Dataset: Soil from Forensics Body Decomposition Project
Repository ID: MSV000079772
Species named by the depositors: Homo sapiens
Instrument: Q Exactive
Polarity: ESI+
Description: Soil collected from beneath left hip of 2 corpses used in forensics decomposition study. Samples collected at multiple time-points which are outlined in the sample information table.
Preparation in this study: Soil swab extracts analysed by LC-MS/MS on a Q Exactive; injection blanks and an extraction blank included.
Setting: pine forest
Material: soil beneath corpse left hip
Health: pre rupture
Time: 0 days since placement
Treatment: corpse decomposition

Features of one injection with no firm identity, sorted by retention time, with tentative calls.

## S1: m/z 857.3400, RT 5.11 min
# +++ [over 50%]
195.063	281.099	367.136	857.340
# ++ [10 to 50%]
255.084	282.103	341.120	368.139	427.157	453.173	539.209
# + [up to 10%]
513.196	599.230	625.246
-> C38H58NaO20+; most likely C38H58O20 as [M+Na]+. No structure assigned. (p = 0.78).
Candidates for C38H58O20 [M+Na]+, with the chance of each: CC(=O)OC(C)CC(=O)OC(C)CC(=O)OC(C)CC(=O)OC(C)CC(=O)OC(C)CC(=O)OC(C)CC(=O)OC(C)CC(=O)OC(C)CC(=O)OC(C)CC(=O)O (in silico), p=22%; not listed, p=78%

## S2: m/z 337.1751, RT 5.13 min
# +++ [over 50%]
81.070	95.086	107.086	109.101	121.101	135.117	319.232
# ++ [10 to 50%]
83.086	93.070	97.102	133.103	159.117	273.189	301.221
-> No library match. Formula candidates: C17H25N2O5+, score 0.19. Small ions: 109.101 C8H13+, 95.086 C7H11+, 81.070 C6H9+.

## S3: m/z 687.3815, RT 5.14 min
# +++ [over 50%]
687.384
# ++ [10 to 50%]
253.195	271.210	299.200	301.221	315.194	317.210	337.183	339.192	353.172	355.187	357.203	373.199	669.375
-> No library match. No confident formula.

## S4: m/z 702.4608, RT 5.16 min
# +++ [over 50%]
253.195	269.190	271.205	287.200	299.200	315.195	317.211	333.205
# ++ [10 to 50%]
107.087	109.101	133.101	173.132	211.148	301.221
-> Ion formula probably C40H64NO9+. (p = 0.56)

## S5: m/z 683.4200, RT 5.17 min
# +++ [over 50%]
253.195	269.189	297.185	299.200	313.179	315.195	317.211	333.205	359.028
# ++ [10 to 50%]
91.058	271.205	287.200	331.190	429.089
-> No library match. No confident formula.

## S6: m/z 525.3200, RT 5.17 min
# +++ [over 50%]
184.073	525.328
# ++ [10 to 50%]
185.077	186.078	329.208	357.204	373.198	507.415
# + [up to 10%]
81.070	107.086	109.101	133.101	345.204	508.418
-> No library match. No confident formula. Small ions: 109.101 C8H13+, 107.086 C8H11+, 81.070 C6H9+.

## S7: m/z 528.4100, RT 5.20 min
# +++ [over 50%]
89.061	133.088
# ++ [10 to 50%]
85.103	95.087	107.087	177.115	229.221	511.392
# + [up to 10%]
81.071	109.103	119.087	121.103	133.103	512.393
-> Ion formula probably C26H58NO9+. The call may need more than this one scan. Much of the strong signal is not assigned to this ion.

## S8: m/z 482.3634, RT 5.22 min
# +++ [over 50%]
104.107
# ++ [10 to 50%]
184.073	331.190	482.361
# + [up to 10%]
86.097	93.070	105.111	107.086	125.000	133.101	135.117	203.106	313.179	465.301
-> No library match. Formula candidates: C31H48NO3+, score 0.44. Small ions: 135.117 C10H15+, 104.107 C5H14NO+, 86.097 C5H12N+. Often a marker: 104.107 (choline); isomers are possible.

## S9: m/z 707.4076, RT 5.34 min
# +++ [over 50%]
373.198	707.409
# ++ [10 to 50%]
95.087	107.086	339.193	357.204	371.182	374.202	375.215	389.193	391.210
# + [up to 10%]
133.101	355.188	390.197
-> C40H60NaO9+; most likely C40H60O9 as [M+Na]+. No structure assigned. (p = 0.75)

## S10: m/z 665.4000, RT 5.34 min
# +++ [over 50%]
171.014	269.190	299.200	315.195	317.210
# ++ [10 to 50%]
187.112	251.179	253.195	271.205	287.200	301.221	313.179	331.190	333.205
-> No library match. Formula candidates: C35H57N2O10+, score 0.18.

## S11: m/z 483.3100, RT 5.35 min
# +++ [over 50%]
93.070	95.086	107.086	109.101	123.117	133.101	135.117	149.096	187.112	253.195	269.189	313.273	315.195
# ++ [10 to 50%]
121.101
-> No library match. No confident formula. Small ions: 135.117 C10H15+, 107.086 C8H11+, 93.070 C7H9+.

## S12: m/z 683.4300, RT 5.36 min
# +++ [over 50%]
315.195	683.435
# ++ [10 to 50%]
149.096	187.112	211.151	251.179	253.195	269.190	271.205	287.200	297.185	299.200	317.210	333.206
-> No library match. Formula candidates: C44H59O6+, score 0.43.

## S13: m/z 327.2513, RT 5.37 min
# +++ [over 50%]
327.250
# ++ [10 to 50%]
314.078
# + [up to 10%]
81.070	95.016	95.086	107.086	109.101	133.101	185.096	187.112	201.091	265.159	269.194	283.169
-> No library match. No confident formula. Small ions: 109.101 C8H13+, 107.086 C8H11+, 95.086 C7H11+.

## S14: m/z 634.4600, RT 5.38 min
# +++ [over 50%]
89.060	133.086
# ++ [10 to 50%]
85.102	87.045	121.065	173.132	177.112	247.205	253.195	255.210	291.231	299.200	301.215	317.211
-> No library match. No confident formula. Small ions: 121.065 C8H9O+, 89.060 C4H9O2+, 85.102 C6H13+. Often a marker: 89.060 (polyethylene glycol unit); isomers are possible.

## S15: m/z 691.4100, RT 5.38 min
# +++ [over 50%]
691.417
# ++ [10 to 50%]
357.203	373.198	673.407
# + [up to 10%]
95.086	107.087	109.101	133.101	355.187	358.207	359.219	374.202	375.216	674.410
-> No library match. No confident formula. Small ions: 109.101 C8H13+, 95.086 C7H11+.

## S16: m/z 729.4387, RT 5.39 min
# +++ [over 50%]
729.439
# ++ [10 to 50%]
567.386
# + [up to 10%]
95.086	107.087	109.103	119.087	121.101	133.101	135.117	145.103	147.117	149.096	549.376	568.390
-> C36H66NaO13+; most likely C36H66O13 as [M+Na]+. No structure assigned. (p = 0.75)

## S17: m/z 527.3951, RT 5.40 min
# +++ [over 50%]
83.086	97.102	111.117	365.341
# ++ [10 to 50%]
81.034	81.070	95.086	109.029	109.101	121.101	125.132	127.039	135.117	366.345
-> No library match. Formula candidates: C30H55O7+, score 0.63. If right, neutral C30H54O7, [M+H]+. Mass differences fit C6H10O5 to 365.341. Small ions: 111.117 C8H15+, 97.102 C7H13+, 83.086 C6H11+.

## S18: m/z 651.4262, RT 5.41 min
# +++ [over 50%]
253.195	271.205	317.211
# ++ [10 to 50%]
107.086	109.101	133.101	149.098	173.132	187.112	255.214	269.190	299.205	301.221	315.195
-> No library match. No confident formula. Small ions: 173.132 C13H17+, 109.101 C8H13+, 107.086 C8H11+.

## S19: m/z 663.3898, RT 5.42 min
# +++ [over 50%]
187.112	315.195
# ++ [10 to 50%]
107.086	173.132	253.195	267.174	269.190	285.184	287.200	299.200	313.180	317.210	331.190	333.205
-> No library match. Formula candidates: C40H55O8+, score 0.55. If right, neutral C40H54O8, [M+H]+. Small ions: 173.132 C13H17+, 107.086 C8H11+.

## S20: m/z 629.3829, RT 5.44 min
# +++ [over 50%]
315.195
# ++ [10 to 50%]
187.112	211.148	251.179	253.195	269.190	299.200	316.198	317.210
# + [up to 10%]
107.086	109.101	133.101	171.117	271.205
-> Ion formula probably C40H53O6+. (p = 0.81)

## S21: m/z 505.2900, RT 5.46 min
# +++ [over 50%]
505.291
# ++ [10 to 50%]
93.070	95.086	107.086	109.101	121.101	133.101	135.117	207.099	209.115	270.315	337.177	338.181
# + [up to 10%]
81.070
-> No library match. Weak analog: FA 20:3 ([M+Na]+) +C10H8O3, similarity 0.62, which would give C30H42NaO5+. No confident formula. Small ions: 135.117 C10H15+, 107.086 C8H11+, 93.070 C7H9+.

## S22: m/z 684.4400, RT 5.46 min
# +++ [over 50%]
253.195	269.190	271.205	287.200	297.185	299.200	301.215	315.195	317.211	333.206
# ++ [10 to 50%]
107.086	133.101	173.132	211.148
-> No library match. No confident formula. Small ions: 173.132 C13H17+, 107.086 C8H11+.

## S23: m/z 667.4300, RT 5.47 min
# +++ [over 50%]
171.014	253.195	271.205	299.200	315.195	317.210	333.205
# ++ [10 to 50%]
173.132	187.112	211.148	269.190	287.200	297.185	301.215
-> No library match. No confident formula. Small ions: 173.132 C13H17+.

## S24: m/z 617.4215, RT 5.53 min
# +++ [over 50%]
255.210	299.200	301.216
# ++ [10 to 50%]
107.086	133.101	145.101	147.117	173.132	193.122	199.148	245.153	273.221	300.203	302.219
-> Ion formula probably C40H57O5+. Another ion of the same compound would help confirm this. (p = 0.63)

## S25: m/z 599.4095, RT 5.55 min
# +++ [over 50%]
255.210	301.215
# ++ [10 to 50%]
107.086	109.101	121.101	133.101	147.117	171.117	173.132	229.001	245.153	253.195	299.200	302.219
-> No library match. No confident formula. Small ions: 173.132 C13H17+, 147.117 C11H15+, 107.086 C8H11+.

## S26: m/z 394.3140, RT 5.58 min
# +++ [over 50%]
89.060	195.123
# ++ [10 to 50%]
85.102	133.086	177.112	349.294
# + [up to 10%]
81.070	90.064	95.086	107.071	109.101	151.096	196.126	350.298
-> C20H44NO6+; most likely C20H40O6 as [M+NH4]+. No structure assigned. (p = 0.90).
Candidates for C20H40O6 [M+NH4]+, with the chance of each: CCCCCCCCCCCOCCOCCOCCOCCOC=O (in silico), p=11%; CCCCCCCCC=COCCOCCOCCOCCOCCO (in silico), p=3%; not listed, p=86%

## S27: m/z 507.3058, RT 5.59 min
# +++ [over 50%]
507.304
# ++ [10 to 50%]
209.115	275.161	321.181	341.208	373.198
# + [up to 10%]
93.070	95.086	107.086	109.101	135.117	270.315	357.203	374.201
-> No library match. No confident formula. Small ions: 135.117 C10H15+, 107.086 C8H11+, 93.070 C7H9+.

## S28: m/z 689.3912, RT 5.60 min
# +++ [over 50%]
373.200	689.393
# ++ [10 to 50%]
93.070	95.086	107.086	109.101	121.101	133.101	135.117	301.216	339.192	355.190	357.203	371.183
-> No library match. No confident formula. Small ions: 135.117 C10H15+, 109.101 C8H13+, 107.086 C8H11+.

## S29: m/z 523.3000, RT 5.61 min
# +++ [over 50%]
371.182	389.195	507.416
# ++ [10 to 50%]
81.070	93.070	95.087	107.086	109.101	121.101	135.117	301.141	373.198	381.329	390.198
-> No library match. No confident formula. Small ions: 109.101 C8H13+, 93.070 C7H9+, 81.070 C6H9+.
